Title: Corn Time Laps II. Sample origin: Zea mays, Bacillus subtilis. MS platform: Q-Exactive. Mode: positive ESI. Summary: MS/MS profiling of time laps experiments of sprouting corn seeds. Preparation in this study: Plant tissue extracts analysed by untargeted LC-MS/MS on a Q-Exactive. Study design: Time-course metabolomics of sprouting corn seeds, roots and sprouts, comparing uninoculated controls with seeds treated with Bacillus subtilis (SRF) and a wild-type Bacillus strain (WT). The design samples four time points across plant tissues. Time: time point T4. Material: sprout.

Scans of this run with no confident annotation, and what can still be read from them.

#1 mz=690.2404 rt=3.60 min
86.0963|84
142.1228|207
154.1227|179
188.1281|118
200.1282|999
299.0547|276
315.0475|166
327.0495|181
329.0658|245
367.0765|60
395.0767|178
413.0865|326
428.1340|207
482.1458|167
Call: Formula candidates: C33H40NO15+ (score 0.53, explains 95%). Under C33H40NO15+: peaks explained: 482.1458 C25H24NO9+, 428.1340 C22H22NO8+, 413.0865 C21H17O9+, 395.0767 C21H15O8+, 329.0658 C17H13O7+, 327.0495 C17H11O7+, 299.0547 C16H11O6+, 200.1282 C10H18NO3+, 188.1281 C9H18NO3+, 154.1227 C9H16NO+. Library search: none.

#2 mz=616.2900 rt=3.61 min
99.0553|228 C4H7N2O+
130.0496|223 C5H8NO3+
145.0609|999 C5H9N2O3+
162.0219|275 C5H8NO3S+
177.0329|551
179.0488|233
181.0600|423 C8H9N2O3+
199.0710|136 C8H11N2O4+
211.1309|164 C10H17N3O2+•
256.0929|141 C10H14N3O5+
291.1931|142 C16H25N3O2+•
306.0741|119
451.2252|222 C23H35N2O5S+
469.2365|234 C23H37N2O6S+
Call: C28H46N3O10S+; most likely C28H45N3O10S as [M+H]+. No structure assigned. Confidence 0.76.

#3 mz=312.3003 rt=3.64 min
122.9061|41
198.1287|243
224.2012|999 C14H26NO+
225.0447|44
241.2287|46
295.2737|389 C18H35N2O+
312.2998|374 C18H38N3O+ precursor
Call: C18H38N3O+; most likely C18H37N3O as [M+H]+. No structure assigned. Confidence 0.70.

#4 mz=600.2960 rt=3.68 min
76.0218|386 C2H6NS+
116.0166|102 C4H6NOS+
144.0113|123 C5H6NO2S+
162.0221|609 C5H8NO3S+
179.0486|999
233.0594|144
257.1902|62 C18H25O+
273.1842|53 C18H25O2+
275.2003|462 C18H27O2+
293.2110|195 C18H29O3+
308.0905|247 C10H18N3O6S+
368.2245|64 C20H34NO3S+
453.2409|60 C23H37N2O5S+
600.2959|76 C28H46N3O9S+ precursor
Call: Tentative composition C28H46N3O9S+. Confidence 0.86.

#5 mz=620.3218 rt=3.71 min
76.0218|295 C2H6NS+
116.0163|89 C4H6NOS+
139.1119|180 C9H15O+
144.0110|176 C5H6NO2S+
162.0218|731 C5H8NO3S+
179.0485|999
233.0587|203 C8H13N2O4S+
277.2158|314 C18H29O2+
295.2258|351
308.0887|98 C13H14N3O6+
335.2034|70 C20H31O2S+
353.2160|286
455.2557|106
473.2690|448 C23H41N2O6S+
Call: C28H50N3O10S+; most likely C28H49N3O10S as [M+H]+. No structure assigned. Likely class: Carboxylic acids and derivatives. Confidence 0.83.
Structure candidates for C28H49N3O10S [M+H]+, most likely first: CCCCCC(O)C(CC(=O)CCCCCCCCC(=O)O)SCC(NC(=O)CCC(N)C(=O)O)C(=O)NCC(=O)O (in silico), p=11%; CCCCCCC(=O)CC(SCC(NC(=O)CCC(N)C(=O)O)C(=O)NCC(=O)O)C(O)CCCCCCCC(=O)O (in silico), p=3%; something else, p=86%

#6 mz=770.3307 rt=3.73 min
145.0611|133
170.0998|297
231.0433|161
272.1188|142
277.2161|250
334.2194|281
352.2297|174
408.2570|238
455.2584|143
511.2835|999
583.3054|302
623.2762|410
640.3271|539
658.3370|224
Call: Low-mass fragments fit 145.0611 C5H9N2O3+. No confident formula. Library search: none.

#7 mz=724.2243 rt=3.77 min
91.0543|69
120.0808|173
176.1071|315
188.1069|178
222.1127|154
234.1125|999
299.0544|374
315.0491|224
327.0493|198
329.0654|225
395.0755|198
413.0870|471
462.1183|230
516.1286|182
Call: Low-mass fragments fit 120.0808 C8H10N+, 91.0543 C7H7+. Often a marker: 120.0808 (phenylalanine immonium); isomers are possible. Formula candidates: C36H38NO15+ (score 0.49, explains 100%). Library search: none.

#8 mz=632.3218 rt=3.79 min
76.0218|271 C2H6NS+
109.1014|156 C8H13+
144.0116|133 C5H6NO2S+
162.0221|535 C5H8NO3S+
179.0485|999
233.0599|166
275.1999|390 C18H27O2+
293.2101|149
307.2274|192 C19H31O3+
308.0915|211
350.2143|192 C20H32NO2S+
400.2514|167 C21H38NO4S+
453.2424|123 C23H37N2O5S+
485.2692|210 C24H41N2O6S+
Call: C29H50N3O10S+; most likely C29H49N3O10S as [M+H]+. No structure assigned. Likely class: Carboxylic acids and derivatives. Confidence 0.80.

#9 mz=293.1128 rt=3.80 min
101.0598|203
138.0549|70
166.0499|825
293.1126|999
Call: Formula candidates: C14H17N2O5+ (score 0.83, explains 92%). Top candidate: [M+H]+ of C14H16N2O5. Under C14H17N2O5+: fragment formulas: 166.0499 C8H8NO3+, 138.0549 C7H8NO2+, 101.0598 C5H9O2+. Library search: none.

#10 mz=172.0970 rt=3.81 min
87.0442|999 C4H7O2+
148.9771|70
172.0970|235 C8H14NO3+ precursor
Call: The ion is C8H14NO3+. A better scan would help confirm this. Confidence 0.97.

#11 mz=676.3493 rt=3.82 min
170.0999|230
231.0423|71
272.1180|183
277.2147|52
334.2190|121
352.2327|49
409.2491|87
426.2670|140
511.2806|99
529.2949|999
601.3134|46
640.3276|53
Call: Formula candidates: C34H55NNaO9S+ (score 0.12, explains 91%). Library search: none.

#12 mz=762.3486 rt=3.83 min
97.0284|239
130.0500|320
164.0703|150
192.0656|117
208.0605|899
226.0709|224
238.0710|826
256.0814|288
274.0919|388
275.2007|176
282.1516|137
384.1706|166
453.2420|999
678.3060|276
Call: Low-mass fragments fit 130.0500 C5H8NO3+, 97.0284 C5H5O2+. No confident formula. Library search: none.

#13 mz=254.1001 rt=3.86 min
87.0441|548 C4H7O2+
101.0597|91 C5H9O2+
172.0969|999 C8H14NO3+
186.1124|182 C9H16NO3+
194.0793|101 C8H13NNaO3+
254.0993|185 C10H17NNaO5+ precursor
Call: [M+Na]+ of C10H17NO5; best candidate, uncertain: 2-[acetyl(2-acetyloxyethyl)amino]ethyl acetate, CC(=O)OCCN(CCOC(C)=O)C(C)=O. Confidence 0.65.
Structure candidates for C10H17NO5 [M+Na]+, most likely first: 2-[acetyl(2-acetyloxyethyl)amino]ethyl acetate, CC(=O)OCCN(CCOC(C)=O)C(C)=O, p=65%; something else, p=35%

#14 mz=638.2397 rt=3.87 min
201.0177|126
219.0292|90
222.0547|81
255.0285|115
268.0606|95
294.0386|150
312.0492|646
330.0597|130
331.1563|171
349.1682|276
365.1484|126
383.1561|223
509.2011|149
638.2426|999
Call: Formula candidates: C32H41NNaO9S+ (score 0.10, explains 96%). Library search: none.

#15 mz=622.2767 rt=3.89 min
177.0638|34 C7H10N2NaO2+
221.0533|67 C8H10N2NaO4+
251.0642|39
278.0744|139
279.0588|34
347.1657|39 C18H28NaO3S+
349.1807|222
475.2238|70 C23H36N2NaO5S+
493.2343|741 C23H38N2NaO6S+
577.2565|73 C27H42N2NaO8S+
604.2671|68 C28H43N3NaO8S+
622.2772|999 C28H45N3NaO9S+ precursor
Call: C28H45N3NaO9S+; most likely C28H45N3O9S as [M+Na]+. No structure assigned. Likely class: Carboxylic acids and derivatives. Confidence 0.86.
